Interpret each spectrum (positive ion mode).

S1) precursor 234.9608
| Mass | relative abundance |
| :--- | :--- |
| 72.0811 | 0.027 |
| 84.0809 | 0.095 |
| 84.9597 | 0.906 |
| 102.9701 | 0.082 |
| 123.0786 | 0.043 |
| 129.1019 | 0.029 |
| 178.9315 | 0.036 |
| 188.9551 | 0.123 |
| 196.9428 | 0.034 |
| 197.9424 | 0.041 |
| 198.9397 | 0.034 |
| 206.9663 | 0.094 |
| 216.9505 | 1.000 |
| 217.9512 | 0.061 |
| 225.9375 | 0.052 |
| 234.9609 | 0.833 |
Reads as inorganic or metal-containing ion. Observed at 0.2 min.

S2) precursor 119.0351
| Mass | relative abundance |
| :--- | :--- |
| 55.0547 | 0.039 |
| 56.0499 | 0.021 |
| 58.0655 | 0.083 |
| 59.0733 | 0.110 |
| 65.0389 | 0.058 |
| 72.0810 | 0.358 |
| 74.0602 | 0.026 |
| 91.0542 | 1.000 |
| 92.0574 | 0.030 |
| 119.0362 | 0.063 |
Ion formula C5H3N4+; adduct and structure open. Another ion of the same compound would help confirm this. Observed at 0.4 min.

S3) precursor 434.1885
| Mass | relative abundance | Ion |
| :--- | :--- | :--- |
| 70.0653 | 0.065 | C4H8N+ |
| 72.0810 | 0.186 | C4H10N+ |
| 84.0810 | 0.054 | C5H10N+ |
| 112.0393 | 0.050 | C5H6NO2+ |
| 112.1121 | 0.044 | C7H14N+ |
| 127.0864 | 0.147 | C6H11N2O+ |
| 159.0585 | 0.039 | C6H11N2OS+ |
| 169.0970 | 0.416 | C8H13N2O2+ |
| 183.1129 | 0.044 | C9H15N2O2+ |
| 201.0690 | 0.263 |  |
| 235.0560 | 0.041 | C8H15N2O2S2+ |
| 257.1979 | 0.045 | C12H25N4O2+ |
| 272.1419 | 0.050 | C12H22N3O2S+ |
| 306.1297 | 0.060 | C12H24N3O2S2+ |
| 323.1563 | 0.127 | C12H27N4O2S2+ |
| 392.1779 | 0.040 | C15H30N5O3S2+ loss of C2H2O |
| 416.1776 | 0.079 | C17H30N5O3S2+ loss of H2O |
| 434.1884 | 1.000 | C17H32N5O4S2+ precursor |
Ion C17H32N5O4S2+, likely [M+H]+ of C17H31N5O4S2; structure open. Observed at 0.4 min.

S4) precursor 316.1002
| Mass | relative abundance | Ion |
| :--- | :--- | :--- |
| 70.0653 | 0.094 | C4H8N+ |
| 84.0808 | 0.119 | C5H10N+ |
| 113.0213 | 0.046 | C3H6NaO3+ |
| 121.0283 | 0.093 | C7H5O2+ |
| 122.0711 | 0.136 |  |
| 129.1025 | 0.044 |  |
| 130.0861 | 0.047 | C6H12NO2+ |
| 138.0546 | 0.039 | C7H8NO2+ |
| 150.0549 | 0.053 | C8H8NO2+ |
| 151.0390 | 0.052 | C8H7O3+ |
| 178.0492 | 0.034 | C9H8NO3+ |
| 179.0332 | 0.070 | C9H7O4+ |
| 196.0598 | 0.056 | C9H10NO4+ |
| 208.0579 | 0.054 | C8H11NNaO4+ |
| 226.0686 | 0.276 | C8H13NNaO5+ loss of C3H6O3 |
| 244.0790 | 0.192 | C8H15NNaO6+ loss of C3H4O2 |
| 298.0897 | 0.045 | C11H17NNaO7+ loss of H2O |
| 316.1000 | 1.000 | C11H19NNaO8+ precursor |
Tentatively N-Acetylmuramic Acid, CC(=O)NC1C(O)OC(CO)C(O)C1OC(C)C(=O)O (C11H19NO8, [M+Na]+). Observed at 0.4 min.
Possible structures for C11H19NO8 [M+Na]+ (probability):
- 79% N-Acetylmuramic Acid, CC(=O)NC1C(O)OC(CO)C(O)C1OC(C)C(=O)O
- 21% none of these

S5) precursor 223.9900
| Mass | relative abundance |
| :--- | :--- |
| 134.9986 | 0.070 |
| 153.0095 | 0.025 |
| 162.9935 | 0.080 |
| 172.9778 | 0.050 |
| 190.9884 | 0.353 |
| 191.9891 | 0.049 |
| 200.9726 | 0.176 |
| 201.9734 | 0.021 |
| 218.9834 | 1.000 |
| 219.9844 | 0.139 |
Reads as metal adduct ion. Observed at 0.2 min.

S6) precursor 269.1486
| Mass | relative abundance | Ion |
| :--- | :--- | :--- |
| 70.0654 | 0.098 | C4H8N+ |
| 84.0808 | 0.959 | C5H10N+ |
| 86.0964 | 0.044 | C5H12N+ |
| 110.0712 | 0.500 |  |
| 122.0712 | 0.067 |  |
| 130.0861 | 0.258 | C6H12NO2+ |
| 136.0393 | 0.057 | C7H6NO2+ |
| 136.0616 | 1.000 |  |
| 137.0660 | 0.102 |  |
| 140.0704 | 0.633 | C7H10NO2+ |
| 152.0566 | 0.058 |  |
| 153.0406 | 0.042 |  |
| 156.0768 | 0.147 |  |
| 197.0554 | 0.268 | C8H9N2O4+ loss of C5H12 |
| 198.0589 | 0.046 |  |
| 223.1553 | 0.062 |  |
| 224.1267 | 0.129 |  |
| 269.1500 | 0.660 | C13H21N2O4+ precursor |
Best ion formula, uncertain: C13H21N2O4+. Another ion of the same compound would help confirm this. Observed at 0.4 min.

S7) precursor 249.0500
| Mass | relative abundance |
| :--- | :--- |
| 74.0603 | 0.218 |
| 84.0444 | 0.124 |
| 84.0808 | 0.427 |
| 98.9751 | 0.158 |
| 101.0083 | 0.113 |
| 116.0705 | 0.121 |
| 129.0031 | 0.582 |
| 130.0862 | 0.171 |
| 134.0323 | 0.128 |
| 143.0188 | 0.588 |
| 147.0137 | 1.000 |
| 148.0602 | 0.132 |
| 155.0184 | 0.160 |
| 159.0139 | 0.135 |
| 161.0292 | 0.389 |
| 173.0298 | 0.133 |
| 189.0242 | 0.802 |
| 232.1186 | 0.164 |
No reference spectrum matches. No formula scored well. By mass alone: 84.0444 C4H6NO+, 74.0603 C3H8NO+. Observed at 0.3 min.

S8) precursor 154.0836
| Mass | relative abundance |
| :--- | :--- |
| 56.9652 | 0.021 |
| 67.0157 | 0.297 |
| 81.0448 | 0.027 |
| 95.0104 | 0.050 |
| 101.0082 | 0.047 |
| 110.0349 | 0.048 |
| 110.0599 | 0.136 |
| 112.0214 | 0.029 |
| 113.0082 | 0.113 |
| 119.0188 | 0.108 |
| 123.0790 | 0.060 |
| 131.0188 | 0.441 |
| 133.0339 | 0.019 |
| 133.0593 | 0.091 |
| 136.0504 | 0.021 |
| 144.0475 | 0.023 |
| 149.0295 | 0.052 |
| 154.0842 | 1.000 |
Ion C6H13NNaO2+, likely [M+Na]+ of C6H13NO2; structure open. Observed at 0.3 min.

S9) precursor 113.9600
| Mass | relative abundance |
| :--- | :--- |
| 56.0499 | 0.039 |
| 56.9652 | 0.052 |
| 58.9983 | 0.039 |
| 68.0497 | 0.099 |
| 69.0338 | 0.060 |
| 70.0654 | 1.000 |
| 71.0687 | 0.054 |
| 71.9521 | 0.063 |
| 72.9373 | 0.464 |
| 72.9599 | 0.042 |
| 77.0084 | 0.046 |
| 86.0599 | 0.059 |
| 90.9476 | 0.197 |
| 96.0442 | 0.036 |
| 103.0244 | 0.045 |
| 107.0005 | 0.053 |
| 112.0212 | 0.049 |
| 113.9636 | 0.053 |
Reads as inorganic or metal-containing ion. A better scan would help confirm this. Observed at 0.2 min.

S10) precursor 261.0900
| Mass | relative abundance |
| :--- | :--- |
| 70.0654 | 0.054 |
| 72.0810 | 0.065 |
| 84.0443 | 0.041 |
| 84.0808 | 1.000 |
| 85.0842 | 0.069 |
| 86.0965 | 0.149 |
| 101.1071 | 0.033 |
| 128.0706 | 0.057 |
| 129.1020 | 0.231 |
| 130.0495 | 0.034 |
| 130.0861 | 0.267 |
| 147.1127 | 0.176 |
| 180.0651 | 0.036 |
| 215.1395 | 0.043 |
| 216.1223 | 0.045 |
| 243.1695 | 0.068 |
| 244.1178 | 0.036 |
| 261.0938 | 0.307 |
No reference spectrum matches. Tentative formulas, best first: C10H17N2O4S+ (78% of fragment height). Top candidate: [M+H]+ of C10H16N2O4S. Under C10H17N2O4S+: peaks explained: 147.1127 C6H15N2O2+, 130.0861 C6H12NO2+, 129.1020 C6H13N2O+, 128.0706 C6H10NO2+, 86.0965 C5H12N+, 84.0808 C5H10N+, 84.0443 C4H6NO+, 72.0810 C4H10N+, 70.0654 C4H8N+. Observed at 0.3 min.

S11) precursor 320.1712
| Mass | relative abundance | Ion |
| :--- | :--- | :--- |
| 60.0561 | 0.034 |  |
| 70.0656 | 0.097 | C4H8N+ |
| 84.0447 | 0.050 | C4H6NO+ |
| 84.0806 | 0.179 | C5H10N+ |
| 98.0603 | 0.092 | C5H8NO+ |
| 130.0862 | 0.042 | C6H12NO2+ |
| 136.0757 | 0.039 |  |
| 155.0815 | 0.034 |  |
| 161.0288 | 0.034 |  |
| 196.0609 | 0.043 |  |
| 216.1022 | 0.041 | C13H14NO2+ |
| 227.0507 | 0.032 |  |
| 233.1286 | 0.261 | C13H17N2O2+ loss of C2H5N3O |
| 244.0625 | 0.035 |  |
| 261.1229 | 1.000 | C14H17N2O3+ loss of CH5N3 |
| 262.1259 | 0.041 |  |
| 303.1454 | 0.130 | C15H19N4O3+ loss of NH3 |
| 320.1723 | 0.988 | C15H22N5O3+ precursor |
Tentatively N=C(N)NCCCC1NC(=O)C(Cc2ccc(O)cc2)NC1=O or a related isomer (C15H21N5O3, [M+H]+). Observed at 0.4 min.
Possible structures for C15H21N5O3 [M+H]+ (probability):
- 63% N=C(N)NCCCC1NC(=O)C(Cc2ccc(O)cc2)NC1=O
- 37% none of these

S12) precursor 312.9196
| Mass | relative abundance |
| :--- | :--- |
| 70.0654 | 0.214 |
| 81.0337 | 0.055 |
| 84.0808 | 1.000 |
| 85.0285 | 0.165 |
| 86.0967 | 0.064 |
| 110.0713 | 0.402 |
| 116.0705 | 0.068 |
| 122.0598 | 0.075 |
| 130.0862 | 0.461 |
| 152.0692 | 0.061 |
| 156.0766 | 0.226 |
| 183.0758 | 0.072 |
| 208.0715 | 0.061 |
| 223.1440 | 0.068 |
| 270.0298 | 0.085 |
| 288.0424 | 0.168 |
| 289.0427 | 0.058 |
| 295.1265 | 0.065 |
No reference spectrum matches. No formula scored well. By mass alone: 110.0713 C5H8N3+, 86.0967 C5H12N+, 85.0285 C4H5O2+, 84.0808 C5H10N+, 81.0337 C5H5O+, 70.0654 C4H8N+. Observed at 0.3 min.

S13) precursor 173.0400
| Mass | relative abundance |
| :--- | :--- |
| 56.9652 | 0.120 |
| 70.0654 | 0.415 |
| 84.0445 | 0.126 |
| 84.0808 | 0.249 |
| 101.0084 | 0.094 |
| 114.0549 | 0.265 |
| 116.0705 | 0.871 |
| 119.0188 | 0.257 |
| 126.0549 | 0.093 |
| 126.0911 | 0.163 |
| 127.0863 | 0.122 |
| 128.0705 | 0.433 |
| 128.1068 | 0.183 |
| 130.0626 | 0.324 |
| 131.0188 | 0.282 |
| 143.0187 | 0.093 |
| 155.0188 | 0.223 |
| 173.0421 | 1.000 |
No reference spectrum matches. No formula scored well. By mass alone: 70.0654 C4H8N+. Observed at 0.3 min.

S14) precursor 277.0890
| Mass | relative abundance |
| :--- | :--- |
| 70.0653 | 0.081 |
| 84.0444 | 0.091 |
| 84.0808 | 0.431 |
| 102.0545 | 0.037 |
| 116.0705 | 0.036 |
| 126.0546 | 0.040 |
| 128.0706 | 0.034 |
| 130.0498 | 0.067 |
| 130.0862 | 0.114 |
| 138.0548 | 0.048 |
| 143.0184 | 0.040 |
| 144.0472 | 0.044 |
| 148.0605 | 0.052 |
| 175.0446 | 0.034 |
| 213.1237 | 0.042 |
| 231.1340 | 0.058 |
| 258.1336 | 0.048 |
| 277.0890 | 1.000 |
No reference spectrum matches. No formula scored well. By mass alone: 148.0605 C5H10NO4+, 138.0548 C7H8NO2+, 130.0862 C6H12NO2+, 130.0498 C5H8NO3+, 128.0706 C6H10NO2+, 126.0546 C6H8NO2+, 116.0705 C5H10NO2+, 102.0545 C4H8NO2+, 84.0808 C5H10N+, 84.0444 C4H6NO+, 70.0653 C4H8N+. Observed at 0.3 min.

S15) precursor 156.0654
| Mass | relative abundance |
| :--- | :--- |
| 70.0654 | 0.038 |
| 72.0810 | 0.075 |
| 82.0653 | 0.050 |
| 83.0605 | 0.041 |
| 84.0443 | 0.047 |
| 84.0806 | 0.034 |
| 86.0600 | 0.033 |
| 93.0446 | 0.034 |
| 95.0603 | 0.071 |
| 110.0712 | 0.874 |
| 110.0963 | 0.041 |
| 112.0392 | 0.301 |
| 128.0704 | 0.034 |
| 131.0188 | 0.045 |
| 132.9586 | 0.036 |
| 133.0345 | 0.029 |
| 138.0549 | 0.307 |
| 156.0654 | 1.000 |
Ion formula C7H10NO3+; adduct and structure open. A better scan would help confirm this. Observed at 0.3 min.

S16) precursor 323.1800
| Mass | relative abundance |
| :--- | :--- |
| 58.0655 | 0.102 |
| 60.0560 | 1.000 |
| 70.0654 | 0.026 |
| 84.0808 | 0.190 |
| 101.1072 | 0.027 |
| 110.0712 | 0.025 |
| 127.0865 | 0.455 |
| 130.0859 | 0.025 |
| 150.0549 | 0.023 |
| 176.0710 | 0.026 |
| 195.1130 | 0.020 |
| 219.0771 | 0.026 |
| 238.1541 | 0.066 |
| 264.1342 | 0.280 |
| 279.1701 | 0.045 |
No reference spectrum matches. No formula scored well. By mass alone: 127.0865 C6H11N2O+, 84.0808 C5H10N+, 58.0655 C3H8N+. Observed at 0.4 min.

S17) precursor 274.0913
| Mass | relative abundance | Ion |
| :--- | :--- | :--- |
| 60.0448 | 0.175 | C2H6NO+ |
| 60.0561 | 0.193 |  |
| 70.0654 | 1.000 | C4H8N+ |
| 72.0809 | 0.323 | C4H10N+ |
| 84.0808 | 0.652 | C5H10N+ |
| 114.1025 | 0.170 |  |
| 116.0707 | 0.217 | C5H10NO2+ |
| 121.0285 | 0.674 | C7H5O2+ |
| 128.0704 | 0.252 | C6H10NO2+ |
| 130.0863 | 0.329 | C6H12NO2+ |
| 151.0388 | 0.218 | C8H7O3+ |
| 154.0861 | 0.231 | C8H12NO2+ |
| 167.0337 | 0.301 | C8H7O4+ |
| 172.0968 | 0.784 | C8H14NO3+ |
| 175.1188 | 0.504 |  |
| 197.0446 | 0.258 | C9H9O5+ loss of C2H7NO2 |
| 215.1392 | 0.203 |  |
| 274.0929 | 0.263 | C11H16NO7+ precursor |
Tentatively N-acetylneuraminate, CC(=O)NC1C(O)CC(O)(C(=O)O)OC1C(O)C(O)CO or a related isomer (C11H19NO9, [M+H-2H2O]+). Observed at 0.3 min.
Possible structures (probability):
- 47% N-acetylneuraminate, CC(=O)NC1C(O)CC(O)(C(=O)O)OC1C(O)C(O)CO as [M+H-2H2O]+
- 21% 5-N-Acetyl-2-deoxy-2,3-didehydro-neuraminic acid, CC(=O)NC1C(O)C=C(C(=O)O)OC1C(O)C(O)CO as [M+H-H2O]+
- 4% N-acetyl-2,7-anhydro-alpha-neuraminic acid, CC(=O)NC1C(O)CC2(C(=O)O)OC(C(O)CO)C1O2 as [M+H-H2O]+
- 4% Aceneuramic acid, CC(=O)NC(C(O)CC(=O)C(=O)O)C(O)C(O)C(O)CO as [M+H-2H2O]+
- 3% CC(=O)NC1C2CC(O)(OC1C(O)C(O)CO)C(=O)O2 as [M+H-H2O]+
- 21% none of these

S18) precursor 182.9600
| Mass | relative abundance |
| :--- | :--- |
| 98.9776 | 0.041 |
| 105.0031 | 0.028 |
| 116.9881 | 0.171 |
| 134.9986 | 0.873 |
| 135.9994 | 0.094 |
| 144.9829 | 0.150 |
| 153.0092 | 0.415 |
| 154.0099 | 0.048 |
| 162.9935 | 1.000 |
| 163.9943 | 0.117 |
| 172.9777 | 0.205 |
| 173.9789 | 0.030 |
Probably not a sample metabolite as such: calcium adduct ion, CaC6H2NO2Na+. Observed at 0.2 min.

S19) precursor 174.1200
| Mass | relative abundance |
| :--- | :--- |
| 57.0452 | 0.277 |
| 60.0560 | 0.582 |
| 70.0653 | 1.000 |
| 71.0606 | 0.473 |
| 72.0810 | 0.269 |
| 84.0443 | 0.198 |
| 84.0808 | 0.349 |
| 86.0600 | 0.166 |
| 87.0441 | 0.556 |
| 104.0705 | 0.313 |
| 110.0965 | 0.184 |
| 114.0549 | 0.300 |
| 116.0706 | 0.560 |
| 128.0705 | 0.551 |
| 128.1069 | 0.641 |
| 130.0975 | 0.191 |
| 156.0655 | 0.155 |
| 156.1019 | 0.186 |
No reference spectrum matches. No formula scored well. Observed at 0.4 min.

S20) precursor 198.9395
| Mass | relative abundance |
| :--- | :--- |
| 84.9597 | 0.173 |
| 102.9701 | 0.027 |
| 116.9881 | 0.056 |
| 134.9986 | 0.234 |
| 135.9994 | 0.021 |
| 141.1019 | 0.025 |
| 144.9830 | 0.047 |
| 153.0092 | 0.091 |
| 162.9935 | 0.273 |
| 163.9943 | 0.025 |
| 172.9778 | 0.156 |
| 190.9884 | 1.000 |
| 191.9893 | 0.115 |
Reads as inorganic or metal-containing ion. A better scan would help confirm this. Observed at 0.2 min.

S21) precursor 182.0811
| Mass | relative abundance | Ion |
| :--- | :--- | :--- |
| 70.0653 | 0.024 |  |
| 87.0441 | 0.927 | C4H7O2+ loss of C5H5NO |
| 91.0541 | 0.072 | C7H7+ loss of C2H5NO3 |
| 95.0491 | 0.037 |  |
| 96.0443 | 1.000 | C5H6NO+ loss of C4H6O2 |
| 119.0491 | 0.181 | C8H7O+ loss of CH5NO2 |
| 120.0440 | 0.025 |  |
| 123.0439 | 0.296 | C7H7O2+ loss of C2H5NO |
| 136.0217 | 0.029 |  |
| 136.0756 | 0.809 | C8H10NO+ loss of CH2O2 |
| 137.0792 | 0.035 |  |
| 138.0548 | 0.173 | C7H8NO2+ loss of C2H4O |
| 147.0439 | 0.149 | C9H7O2+ loss of H2O + NH3 |
| 159.0134 | 0.023 |  |
| 164.0703 | 0.149 | C9H10NO2+ loss of H2O |
| 165.0544 | 0.240 | C9H9O3+ loss of NH3 |
| 171.0256 | 0.028 |  |
| 182.0809 | 0.909 | C9H12NO3+ precursor |
Tentatively Tyrosine, NC(Cc1ccc(O)cc1)C(=O)O (C9H11NO3, [M+H]+). Observed at 0.3 min.
Possible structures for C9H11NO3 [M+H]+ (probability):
- 66% Tyrosine, NC(Cc1ccc(O)cc1)C(=O)O
- 34% none of these

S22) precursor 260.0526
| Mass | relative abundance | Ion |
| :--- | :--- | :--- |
| 70.0653 | 0.186 | C4H8N+ |
| 72.0809 | 0.134 | C4H10N+ |
| 84.0444 | 0.150 | C4H6NO+ |
| 84.0808 | 1.000 | C5H10N+ |
| 86.0964 | 0.375 | C5H12N+ |
| 98.9750 | 0.075 |  |
| 116.0704 | 0.072 | C5H10NO2+ |
| 128.0703 | 0.082 | C6H10NO2+ |
| 129.1020 | 0.370 |  |
| 130.0495 | 0.075 | C5H8NO3+ |
| 130.0861 | 0.408 | C6H12NO2+ |
| 140.0011 | 0.077 |  |
| 147.1125 | 0.318 |  |
| 158.0123 | 0.142 |  |
| 189.1231 | 0.094 |  |
| 219.0345 | 0.075 |  |
| 242.1040 | 0.071 |  |
| 260.0526 | 0.776 | C8H15KNO6+ precursor |
Best ion formula, uncertain: C8H15KNO6+. Another ion of the same compound would help confirm this. Observed at 0.3 min.

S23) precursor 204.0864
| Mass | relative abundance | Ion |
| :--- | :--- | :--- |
| 70.0654 | 0.369 | C4H8N+ |
| 84.0445 | 0.552 | C4H6NO+ |
| 84.0808 | 0.672 | C5H10N+ |
| 87.0440 | 0.480 | C4H7O2+ |
| 100.0756 | 0.468 | C5H10NO+ |
| 116.0705 | 0.638 | C5H10NO2+ loss of C3H4O3 |
| 123.0790 | 1.000 |  |
| 126.0549 | 0.750 | C6H8NO2+ loss of C2H6O3 |
| 138.0549 | 0.561 | C7H8NO2+ loss of CH6O3 |
| 140.0705 | 0.262 | C7H10NO2+ loss of CH2O2 + H2O |
| 144.0655 | 0.316 | C6H10NO3+ loss of C2H4O2 |
| 144.1017 | 0.306 |  |
| 158.0810 | 0.555 | C7H12NO3+ loss of CH2O2 |
| 158.1291 | 0.261 |  |
| 186.0763 | 0.471 | C8H12NO4+ loss of H2O |
| 186.1120 | 0.510 |  |
| 195.0362 | 0.269 |  |
| 204.0864 | 0.599 | C8H14NO5+ precursor |
Ion formula C8H14NO5+; adduct and structure open. Observed at 0.3 min.

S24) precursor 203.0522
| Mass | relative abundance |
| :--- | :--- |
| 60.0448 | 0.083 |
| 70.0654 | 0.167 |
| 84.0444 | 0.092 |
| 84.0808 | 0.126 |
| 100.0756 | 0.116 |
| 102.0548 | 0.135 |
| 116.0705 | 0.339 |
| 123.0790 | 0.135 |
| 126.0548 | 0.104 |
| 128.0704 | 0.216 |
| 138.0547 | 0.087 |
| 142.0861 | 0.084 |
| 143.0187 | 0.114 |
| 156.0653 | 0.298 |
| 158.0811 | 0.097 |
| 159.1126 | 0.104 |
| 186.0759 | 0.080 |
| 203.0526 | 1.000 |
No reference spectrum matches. No formula scored well. By mass alone: 138.0547 C7H8NO2+, 126.0548 C6H8NO2+, 84.0444 C4H6NO+. Observed at 0.3 min.

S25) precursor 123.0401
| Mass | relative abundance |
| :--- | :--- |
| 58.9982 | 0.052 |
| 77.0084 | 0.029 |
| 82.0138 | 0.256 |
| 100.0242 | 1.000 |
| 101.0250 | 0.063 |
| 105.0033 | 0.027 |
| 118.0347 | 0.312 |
Probably not a sample metabolite as such: magnesium adduct ion, MgC4H7N2O+. Observed at 0.2 min.

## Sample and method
Species: Mus musculus
MS platform: Q Exactive
Extract: methanol-water (1:1)
Treatment: MV
Latitude and longitude as deposited: 42.06 N, 87.67 W
Method: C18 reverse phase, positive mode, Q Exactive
Strain: C57BL/6N
Material: stool
Sleep: ad libitum
Time: post stress
Project: ONR Primary - Stool
